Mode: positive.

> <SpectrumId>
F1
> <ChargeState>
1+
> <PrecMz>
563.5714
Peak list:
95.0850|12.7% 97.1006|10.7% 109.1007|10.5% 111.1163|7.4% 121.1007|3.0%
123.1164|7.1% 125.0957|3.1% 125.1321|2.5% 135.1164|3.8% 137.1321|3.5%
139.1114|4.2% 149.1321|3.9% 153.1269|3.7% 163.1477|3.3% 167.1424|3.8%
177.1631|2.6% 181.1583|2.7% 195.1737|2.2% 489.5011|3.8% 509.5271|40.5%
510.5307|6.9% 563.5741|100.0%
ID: Best ion formula, uncertain: C38H75O2+. A better scan would help confirm this. Estimated probability 0.72. RT 68.9 min.
Peaks: 95.0850 = C7H11+; 97.1006 = C7H13+; 109.1007 = C8H13+; 111.1163 = C8H15+; 121.1007 = C9H13+; 123.1164 = C9H15+; 125.0957 = C8H13O+; 125.1321 = C9H17+; 135.1164 = C10H15+; 137.1321 = C10H17+; 139.1114 = C9H15O+; 149.1321 = C11H17+; 153.1269 = C10H17O+; 163.1477 = C12H19+; 167.1424 = C11H19O+; 177.1631 = C13H21+; 181.1583 = C12H21O+; 195.1737 = C13H23O+; 489.5011 = C34H65O+ (loss of C4H10O); 509.5271 = C34H69O2+ (loss of C4H6); 563.5741 = C38H75O2+ (precursor)

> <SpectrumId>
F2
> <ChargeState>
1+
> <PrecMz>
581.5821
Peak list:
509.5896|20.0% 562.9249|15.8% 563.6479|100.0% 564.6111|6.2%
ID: Best ion formula, uncertain: C38H77O3+. Another ion of the same compound would help confirm this. RT 68.9 min.

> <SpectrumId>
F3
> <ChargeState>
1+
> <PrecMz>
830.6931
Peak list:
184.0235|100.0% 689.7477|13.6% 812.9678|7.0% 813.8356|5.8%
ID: Best ion formula, uncertain: C48H97NO7P+. A better scan would help confirm this. RT 69.1 min.

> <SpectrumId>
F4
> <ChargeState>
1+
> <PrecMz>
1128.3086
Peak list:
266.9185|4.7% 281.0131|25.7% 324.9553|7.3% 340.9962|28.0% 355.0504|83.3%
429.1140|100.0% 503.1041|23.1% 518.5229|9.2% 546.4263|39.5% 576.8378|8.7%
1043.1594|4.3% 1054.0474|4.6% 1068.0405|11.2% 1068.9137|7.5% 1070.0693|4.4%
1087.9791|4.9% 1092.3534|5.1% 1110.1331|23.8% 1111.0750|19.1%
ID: Reads as siloxane background ion. A better scan would help confirm this. Estimated probability 0.93. RT 69.1 min.

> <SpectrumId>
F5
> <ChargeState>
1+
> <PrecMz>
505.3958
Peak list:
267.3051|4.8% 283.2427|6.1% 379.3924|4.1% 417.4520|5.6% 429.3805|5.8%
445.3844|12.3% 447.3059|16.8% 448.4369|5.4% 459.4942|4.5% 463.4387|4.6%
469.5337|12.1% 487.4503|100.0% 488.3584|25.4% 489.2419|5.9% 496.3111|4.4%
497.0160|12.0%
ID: Best ion formula, uncertain: C30H53N2O4+. A better scan would help confirm this. RT 69.2 min.

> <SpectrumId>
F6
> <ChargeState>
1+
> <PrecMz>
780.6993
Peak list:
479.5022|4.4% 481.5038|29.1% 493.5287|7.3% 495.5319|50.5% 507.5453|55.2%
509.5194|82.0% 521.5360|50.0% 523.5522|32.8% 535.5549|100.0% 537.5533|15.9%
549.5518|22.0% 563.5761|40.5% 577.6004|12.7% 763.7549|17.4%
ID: Best ion formula, uncertain: C48H94NO6+. A better scan would help confirm this. RT 69.2 min.

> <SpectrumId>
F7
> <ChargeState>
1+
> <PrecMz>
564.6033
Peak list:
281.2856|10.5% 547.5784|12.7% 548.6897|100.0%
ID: Best ion formula, uncertain: C38H78NO+. RT 69.3 min.

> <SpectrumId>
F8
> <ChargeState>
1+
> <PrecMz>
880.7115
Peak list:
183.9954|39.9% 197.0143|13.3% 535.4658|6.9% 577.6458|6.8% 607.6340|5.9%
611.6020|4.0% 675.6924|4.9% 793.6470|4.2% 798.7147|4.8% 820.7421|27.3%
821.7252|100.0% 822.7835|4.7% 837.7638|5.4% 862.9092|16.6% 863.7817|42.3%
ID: Best ion formula, uncertain: C52H99NO7P+. A better scan would help confirm this. RT 69.4 min.

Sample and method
Sample origin: Homo sapiens
MS platform: LTQ Orbitrap Velos
Method: lipidomics, positive mode
Material: Calu-3 2B4 cells
Treatment: MERS-CoV delta4b mutant infection
Time: 7 hours
Data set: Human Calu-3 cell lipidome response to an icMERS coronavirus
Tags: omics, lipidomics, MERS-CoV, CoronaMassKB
